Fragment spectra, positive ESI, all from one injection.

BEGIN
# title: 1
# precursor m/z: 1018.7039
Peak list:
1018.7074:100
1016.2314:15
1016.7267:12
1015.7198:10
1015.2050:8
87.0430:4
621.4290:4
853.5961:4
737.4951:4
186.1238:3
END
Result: Small ions: 87.0430 C4H7O2+. No confident formula. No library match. Eluted at 10.2 min.

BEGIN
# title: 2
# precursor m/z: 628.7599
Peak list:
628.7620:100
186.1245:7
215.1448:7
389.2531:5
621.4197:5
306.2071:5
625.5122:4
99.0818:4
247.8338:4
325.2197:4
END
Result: Reads as inorganic or metal-containing ion. A better scan would help confirm this. Eluted at 9.5 min.

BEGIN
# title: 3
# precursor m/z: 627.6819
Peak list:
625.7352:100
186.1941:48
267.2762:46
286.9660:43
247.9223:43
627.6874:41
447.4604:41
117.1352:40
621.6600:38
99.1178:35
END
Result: Small ions: 99.1178 C7H15+. No confident formula. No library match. Eluted at 9.6 min.

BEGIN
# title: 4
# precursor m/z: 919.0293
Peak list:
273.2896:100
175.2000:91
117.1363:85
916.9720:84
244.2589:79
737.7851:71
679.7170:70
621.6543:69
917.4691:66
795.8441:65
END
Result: No confident formula. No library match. Eluted at 9.6 min.

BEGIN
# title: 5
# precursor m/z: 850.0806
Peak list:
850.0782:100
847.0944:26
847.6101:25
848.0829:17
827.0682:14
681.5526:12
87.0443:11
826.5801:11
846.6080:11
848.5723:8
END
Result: Small ions: 87.0443 C4H7O2+. No confident formula. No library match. Eluted at 9.8 min.

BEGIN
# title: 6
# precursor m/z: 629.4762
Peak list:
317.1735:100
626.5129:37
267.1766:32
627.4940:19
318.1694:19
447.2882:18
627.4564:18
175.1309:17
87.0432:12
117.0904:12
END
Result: Small ions: 87.0432 C4H7O2+. No confident formula. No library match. Eluted at 9.7 min.

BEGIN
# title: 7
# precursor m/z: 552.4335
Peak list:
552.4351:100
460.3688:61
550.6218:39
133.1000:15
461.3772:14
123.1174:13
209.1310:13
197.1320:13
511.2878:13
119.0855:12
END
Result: Small ions: 123.1174 C9H15+, 119.0855 C9H11+. No confident formula. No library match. Eluted at 9.8 min.

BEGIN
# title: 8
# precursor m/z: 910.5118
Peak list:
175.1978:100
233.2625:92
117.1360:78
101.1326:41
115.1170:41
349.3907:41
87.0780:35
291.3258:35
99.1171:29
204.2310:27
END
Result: Small ions: 101.1326 C7H17+, 99.1171 C7H15+. No confident formula. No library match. Eluted at 9.6 min.

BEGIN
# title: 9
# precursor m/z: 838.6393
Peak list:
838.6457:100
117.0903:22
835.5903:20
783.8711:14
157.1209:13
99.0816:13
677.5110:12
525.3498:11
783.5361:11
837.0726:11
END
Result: Small ions: 99.0816 C6H11O+. No confident formula. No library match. Eluted at 9.9 min.

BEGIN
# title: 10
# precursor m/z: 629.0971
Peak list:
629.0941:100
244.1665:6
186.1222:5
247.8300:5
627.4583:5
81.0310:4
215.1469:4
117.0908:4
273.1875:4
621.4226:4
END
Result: Reads as inorganic or metal-containing ion. A better scan would help confirm this. Eluted at 9.5 min.

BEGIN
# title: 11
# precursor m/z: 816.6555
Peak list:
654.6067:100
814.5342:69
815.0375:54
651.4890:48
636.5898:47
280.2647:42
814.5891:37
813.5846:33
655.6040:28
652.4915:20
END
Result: Likely the lipid HexCer 40:1;O4 (C46H89NO10, [M+H]+). Eluted at 9.9 min.
Annotated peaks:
- m/z 280.2647 C18H34NO+
- m/z 636.5898 C40H78NO4+ (loss of C6H12O6)
- m/z 654.6067 C40H80NO5+ (loss of C6H10O5)
- m/z 655.6040 C44H79O3+ (loss of C2H11NO7)

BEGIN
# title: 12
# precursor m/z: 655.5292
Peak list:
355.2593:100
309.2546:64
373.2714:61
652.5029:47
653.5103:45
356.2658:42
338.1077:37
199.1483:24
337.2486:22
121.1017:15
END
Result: Tentative composition C42H71O5+. Eluted at 9.9 min.

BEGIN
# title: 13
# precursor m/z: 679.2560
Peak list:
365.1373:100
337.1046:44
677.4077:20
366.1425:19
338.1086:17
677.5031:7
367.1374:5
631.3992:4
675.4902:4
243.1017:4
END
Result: Formula candidates: C33H43O15+ (score 0.25, explains 60%). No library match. Eluted at 10.0 min.

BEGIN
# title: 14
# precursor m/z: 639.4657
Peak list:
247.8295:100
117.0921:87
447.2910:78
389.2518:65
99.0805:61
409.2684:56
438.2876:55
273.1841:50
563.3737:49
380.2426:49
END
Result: Small ions: 117.0921 C6H13O2+. No confident formula. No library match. Eluted at 9.8 min.

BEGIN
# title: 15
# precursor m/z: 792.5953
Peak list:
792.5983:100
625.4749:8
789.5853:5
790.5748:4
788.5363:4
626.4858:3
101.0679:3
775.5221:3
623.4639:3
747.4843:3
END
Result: Tentative composition C44H83NNaO9+. This ion alone may not settle the call. Eluted at 9.7 min.

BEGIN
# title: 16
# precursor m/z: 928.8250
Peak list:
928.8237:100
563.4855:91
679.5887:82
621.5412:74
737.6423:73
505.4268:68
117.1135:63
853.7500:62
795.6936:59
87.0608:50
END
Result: Small ions: 117.1135 C4H13N4+. No confident formula. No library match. Eluted at 9.6 min.

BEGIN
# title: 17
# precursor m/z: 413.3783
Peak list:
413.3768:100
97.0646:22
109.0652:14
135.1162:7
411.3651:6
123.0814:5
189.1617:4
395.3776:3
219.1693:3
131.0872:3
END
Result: Tentative composition C29H49O+. Class: Steroids and steroid derivatives. Eluted at 9.9 min.
Candidates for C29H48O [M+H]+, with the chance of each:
- 0.07 CC(C)CCCC(C)C1CCC2C3C(CCC12C)C1(C)CCC(=O)C=C1CC3(C)C
- 0.06 CCC1CC2=CC(=O)CCC2(C)C2CCC3(C)C(C(C)CCCC(C)C)CCC3C12
- 0.05 CC(C)C(C)CCC(C)C1CCC2C3C(C)CC4=CC(=O)CCC4(C)C3CCC12C
- 0.82 other
Annotated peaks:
- m/z 97.0646 C6H9O+
- m/z 109.0652 C7H9O+
- m/z 123.0814 C8H11O+
- m/z 135.1162 C10H15+
- m/z 413.3768 C29H49O+ precursor

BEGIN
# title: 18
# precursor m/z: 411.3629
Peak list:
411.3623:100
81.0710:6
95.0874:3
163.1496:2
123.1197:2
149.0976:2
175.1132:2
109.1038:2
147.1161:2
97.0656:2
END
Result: Tentative composition C29H47O+. Eluted at 9.6 min.

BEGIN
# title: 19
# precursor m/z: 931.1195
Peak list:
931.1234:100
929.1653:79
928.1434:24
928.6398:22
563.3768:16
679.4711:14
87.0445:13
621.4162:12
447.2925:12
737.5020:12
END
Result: Small ions: 87.0445 C4H7O2+. No confident formula. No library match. Eluted at 9.7 min.

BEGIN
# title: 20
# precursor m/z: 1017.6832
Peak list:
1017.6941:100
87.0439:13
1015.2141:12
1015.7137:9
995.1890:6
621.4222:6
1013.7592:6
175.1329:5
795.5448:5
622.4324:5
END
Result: Small ions: 87.0439 C4H7O2+. No confident formula. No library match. Eluted at 10.2 min.

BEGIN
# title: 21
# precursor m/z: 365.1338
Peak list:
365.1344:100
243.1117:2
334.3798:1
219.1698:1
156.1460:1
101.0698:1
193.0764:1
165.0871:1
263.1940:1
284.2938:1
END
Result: Tentative composition C20H22NaO5+. A better scan would help confirm this. Eluted at 9.5 min.

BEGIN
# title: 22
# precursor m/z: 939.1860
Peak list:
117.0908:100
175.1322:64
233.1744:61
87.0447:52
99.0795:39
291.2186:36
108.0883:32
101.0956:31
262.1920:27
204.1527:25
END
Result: Small ions: 87.0447 C4H7O2+. No confident formula. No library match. Eluted at 9.8 min.

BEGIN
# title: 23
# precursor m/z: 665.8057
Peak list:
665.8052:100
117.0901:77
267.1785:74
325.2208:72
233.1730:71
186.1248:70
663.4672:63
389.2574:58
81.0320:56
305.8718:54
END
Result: Reads as inorganic or metal-containing ion. A better scan would help confirm this. Eluted at 10.0 min.

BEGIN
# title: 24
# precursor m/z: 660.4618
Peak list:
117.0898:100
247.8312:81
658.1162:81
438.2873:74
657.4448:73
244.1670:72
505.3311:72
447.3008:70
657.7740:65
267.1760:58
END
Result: No confident formula. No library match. Eluted at 10.0 min.

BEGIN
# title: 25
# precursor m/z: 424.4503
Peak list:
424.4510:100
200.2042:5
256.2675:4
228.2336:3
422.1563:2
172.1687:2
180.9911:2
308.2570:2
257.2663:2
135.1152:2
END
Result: Tentative composition C28H58NO+. A better scan would help confirm this. Eluted at 9.9 min.

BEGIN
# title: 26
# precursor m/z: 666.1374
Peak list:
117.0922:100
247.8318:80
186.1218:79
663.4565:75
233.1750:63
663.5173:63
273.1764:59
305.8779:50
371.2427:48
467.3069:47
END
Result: Tentative composition C21H30N7O14P2+. A better scan would help confirm this. Eluted at 9.9 min.

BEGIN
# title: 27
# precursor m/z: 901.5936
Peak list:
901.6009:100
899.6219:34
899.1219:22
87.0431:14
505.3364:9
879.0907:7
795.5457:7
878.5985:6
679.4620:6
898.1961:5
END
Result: Small ions: 87.0431 C4H7O2+. No confident formula. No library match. Eluted at 9.5 min.

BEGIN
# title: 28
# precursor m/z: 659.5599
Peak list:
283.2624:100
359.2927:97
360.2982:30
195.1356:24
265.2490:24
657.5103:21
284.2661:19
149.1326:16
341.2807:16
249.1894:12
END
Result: Likely formula C42H74O5 ([M+H]+, ion C42H75O5+). Class: Steroids and steroid derivatives. Eluted at 9.7 min.
Annotated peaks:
- m/z 149.1326 C11H17+
- m/z 283.2624 C18H35O2+
- m/z 341.2807 C24H37O+
- m/z 359.2927 C24H39O2+

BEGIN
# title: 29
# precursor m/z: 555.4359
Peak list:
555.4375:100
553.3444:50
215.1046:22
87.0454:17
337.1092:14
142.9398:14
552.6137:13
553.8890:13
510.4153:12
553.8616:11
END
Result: Losses from the precursor: CH3NO to 510.4153. Small ions: 87.0454 C4H7O2+. No confident formula. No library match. Eluted at 10.1 min.

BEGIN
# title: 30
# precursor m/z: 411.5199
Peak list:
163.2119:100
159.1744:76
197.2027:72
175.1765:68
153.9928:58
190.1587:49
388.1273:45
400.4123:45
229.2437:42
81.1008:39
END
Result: Small ions: 159.1744 C10H23O+. No confident formula. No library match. Eluted at 9.6 min.

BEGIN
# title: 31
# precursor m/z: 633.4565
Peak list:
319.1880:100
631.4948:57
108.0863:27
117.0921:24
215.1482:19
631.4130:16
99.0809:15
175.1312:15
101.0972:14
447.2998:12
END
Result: Small ions: 117.0921 C6H13O2+, 101.0972 C6H13O+. No confident formula. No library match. Eluted at 9.8 min.

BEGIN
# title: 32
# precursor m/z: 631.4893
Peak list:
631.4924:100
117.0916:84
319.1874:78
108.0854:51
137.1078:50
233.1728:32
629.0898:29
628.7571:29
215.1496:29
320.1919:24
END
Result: Small ions: 137.1078 C8H13N2+. No confident formula. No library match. Eluted at 9.8 min.

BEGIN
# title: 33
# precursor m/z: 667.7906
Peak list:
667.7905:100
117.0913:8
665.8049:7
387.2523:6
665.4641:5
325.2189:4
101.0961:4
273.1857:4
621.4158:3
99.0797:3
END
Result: Reads as inorganic or metal-containing ion. A better scan would help confirm this. Eluted at 9.9 min.

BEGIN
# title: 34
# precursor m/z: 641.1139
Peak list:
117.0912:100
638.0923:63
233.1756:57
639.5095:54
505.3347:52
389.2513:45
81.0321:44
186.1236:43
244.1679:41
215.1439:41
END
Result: Tentative composition C30H25O16+. A better scan would help confirm this. Much of the strong signal is not assigned to this ion. Eluted at 9.8 min.

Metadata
Source: Homo sapiens
Instrument: maXis
Study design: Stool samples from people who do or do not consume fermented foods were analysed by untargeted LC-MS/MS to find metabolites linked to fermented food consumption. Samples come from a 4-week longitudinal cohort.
Material: feces
Dataset: Danone fermentation study
Keywords: fecal, fermentation, fermented foods
